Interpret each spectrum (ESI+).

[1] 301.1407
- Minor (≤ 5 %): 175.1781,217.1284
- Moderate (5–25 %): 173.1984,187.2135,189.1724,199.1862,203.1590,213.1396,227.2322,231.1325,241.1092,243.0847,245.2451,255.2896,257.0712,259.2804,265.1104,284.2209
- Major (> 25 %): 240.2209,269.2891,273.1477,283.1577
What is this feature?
Composition C16H22NaO4+; not identified further. Another ion of the same compound would help confirm this. Eluted at 8.5 min.

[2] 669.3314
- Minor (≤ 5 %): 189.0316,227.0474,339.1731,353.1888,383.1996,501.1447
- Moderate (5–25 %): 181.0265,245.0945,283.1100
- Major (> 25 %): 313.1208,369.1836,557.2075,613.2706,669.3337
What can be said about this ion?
Neutral losses: C4H8 to 613.2706. Ranked ion formulas (unconfirmed): C34H55O9P2+ (100% of fragment height). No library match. Eluted at 8.1 min.

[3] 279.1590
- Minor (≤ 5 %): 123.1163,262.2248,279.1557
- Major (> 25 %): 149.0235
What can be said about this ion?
Tentatively Dibutyl phthalate, CCCCOC(=O)c1ccccc1C(=O)OCCCC or a related isomer (C16H22O4, [M+H]+). Likely class: Benzene and substituted derivatives. Eluted at 8.0 min.
Candidates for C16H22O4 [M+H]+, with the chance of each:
- Dibutyl phthalate, CCCCOC(=O)c1ccccc1C(=O)OCCCC, p=0.51
- Diisobutyl phthalate, CC(C)COC(=O)c1ccccc1C(=O)OCC(C)C, p=0.07
- MEHP, CCCCC(CC)COC(=O)c1ccccc1C(=O)O, p=0.05
- not listed, p=0.37

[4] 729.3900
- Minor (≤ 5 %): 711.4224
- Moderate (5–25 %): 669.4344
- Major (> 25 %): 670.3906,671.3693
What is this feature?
No formula scored well. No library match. Eluted at 8.3 min.

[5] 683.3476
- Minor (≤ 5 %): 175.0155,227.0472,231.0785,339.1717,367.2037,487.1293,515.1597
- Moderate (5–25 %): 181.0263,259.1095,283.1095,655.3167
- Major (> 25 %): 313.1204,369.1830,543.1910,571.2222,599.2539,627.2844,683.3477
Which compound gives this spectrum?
Neutral losses: C4H8 to 627.2844. Best ion formula, uncertain: C35H57O9P2+. Another ion of the same compound would help confirm this. Eluted at 8.6 min.

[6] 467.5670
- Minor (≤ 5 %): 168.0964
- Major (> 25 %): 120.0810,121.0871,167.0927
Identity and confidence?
Small ions: 167.0927 C7H11N4O+, 120.0810 C8H10N+. No formula scored well. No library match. Eluted at 8.4 min.

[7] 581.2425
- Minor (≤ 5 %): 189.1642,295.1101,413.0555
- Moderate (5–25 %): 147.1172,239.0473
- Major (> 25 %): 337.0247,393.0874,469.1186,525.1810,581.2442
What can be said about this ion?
Neutral losses: C4H8 to 525.1810. Small ions: 147.1172 C11H15+. Ranked ion formulas (unconfirmed): C29H43O8P2+ (100% of fragment height). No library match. Eluted at 8.0 min.

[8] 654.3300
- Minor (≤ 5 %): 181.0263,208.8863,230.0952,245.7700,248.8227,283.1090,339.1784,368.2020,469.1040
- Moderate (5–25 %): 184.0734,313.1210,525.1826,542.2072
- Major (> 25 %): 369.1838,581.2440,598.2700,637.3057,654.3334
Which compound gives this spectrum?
No formula scored well. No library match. Eluted at 7.7 min.

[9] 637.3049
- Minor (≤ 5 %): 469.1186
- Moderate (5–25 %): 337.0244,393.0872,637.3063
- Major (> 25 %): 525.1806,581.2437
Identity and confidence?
Neutral losses: C4H8 to 581.2437. Best ion formula, uncertain: C33H51O8P2+. Another ion of the same compound would help confirm this. Eluted at 7.9 min.

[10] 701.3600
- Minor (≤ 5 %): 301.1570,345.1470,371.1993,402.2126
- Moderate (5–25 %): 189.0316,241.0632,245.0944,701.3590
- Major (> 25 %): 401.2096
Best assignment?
Fragment formulas: 401.2096 C20H34O6P+, 245.0944 C11H18O4P+, 241.0632 C11H14O4P+, 189.0316 C7H10O4P+. Best ion formula, uncertain: C35H59O10P2+. Eluted at 8.5 min.

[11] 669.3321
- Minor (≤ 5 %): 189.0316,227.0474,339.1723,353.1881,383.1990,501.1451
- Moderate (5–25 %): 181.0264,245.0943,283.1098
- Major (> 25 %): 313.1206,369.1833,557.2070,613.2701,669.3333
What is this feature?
Neutral losses: C4H8 to 613.2701. Ranked ion formulas (unconfirmed): C34H55O9P2+ (100% of fragment height). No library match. Eluted at 8.7 min.

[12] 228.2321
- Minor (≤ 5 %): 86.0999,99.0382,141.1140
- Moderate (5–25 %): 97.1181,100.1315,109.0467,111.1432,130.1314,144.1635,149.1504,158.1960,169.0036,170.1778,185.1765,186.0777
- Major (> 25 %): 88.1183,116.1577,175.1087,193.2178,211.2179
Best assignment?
Best ion formula, uncertain: C14H30NO+. This scan alone may not settle the call. Eluted at 8.1 min.

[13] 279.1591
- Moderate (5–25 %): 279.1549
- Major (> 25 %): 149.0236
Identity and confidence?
Tentatively Dibutyl phthalate, CCCCOC(=O)c1ccccc1C(=O)OCCCC or a related isomer (C16H22O4, [M+H]+). Likely class: Benzene and substituted derivatives. Eluted at 8.7 min.
Candidates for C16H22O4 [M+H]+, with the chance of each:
- Dibutyl phthalate, CCCCOC(=O)c1ccccc1C(=O)OCCCC, p=0.52
- Diisobutyl phthalate, CC(C)COC(=O)c1ccccc1C(=O)OCC(C)C, p=0.07
- MEHP, CCCCC(CC)COC(=O)c1ccccc1C(=O)O, p=0.05
- not listed, p=0.36

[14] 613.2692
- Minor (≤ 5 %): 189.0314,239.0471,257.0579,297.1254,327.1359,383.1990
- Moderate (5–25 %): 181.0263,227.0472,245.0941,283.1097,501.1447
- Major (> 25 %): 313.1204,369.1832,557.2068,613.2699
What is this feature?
Neutral losses: C4H8 to 557.2068. Ranked ion formulas (unconfirmed): C30H47O9P2+ (100% of fragment height); C35H43NaO6P+ (100% of fragment height). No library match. Eluted at 8.8 min.

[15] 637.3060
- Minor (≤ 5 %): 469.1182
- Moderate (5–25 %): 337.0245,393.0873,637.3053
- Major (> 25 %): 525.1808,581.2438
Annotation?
Neutral losses: C4H8 to 581.2438. Ranked ion formulas (unconfirmed): C29H49O15+ (92% of fragment height). If right, neutral C29H48O15, [M+H]+. If C29H49O15+: fragments: 581.2438 C25H41O15+, 525.1808 C21H33O15+, 469.1182 C17H25O15+, 393.0873 C11H21O15+, 337.0245 C7H13O15+. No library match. Eluted at 8.4 min.

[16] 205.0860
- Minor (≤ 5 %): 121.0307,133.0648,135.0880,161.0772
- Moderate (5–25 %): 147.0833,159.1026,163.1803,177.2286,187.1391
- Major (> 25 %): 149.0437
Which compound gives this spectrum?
Best ion formula, uncertain: C12H13O3+. This scan alone may not settle the call. Some main peaks are unassigned, so the spectrum may be mixed. Eluted at 8.5 min.

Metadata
Acquired on: LTQ Velos ETD
Sample: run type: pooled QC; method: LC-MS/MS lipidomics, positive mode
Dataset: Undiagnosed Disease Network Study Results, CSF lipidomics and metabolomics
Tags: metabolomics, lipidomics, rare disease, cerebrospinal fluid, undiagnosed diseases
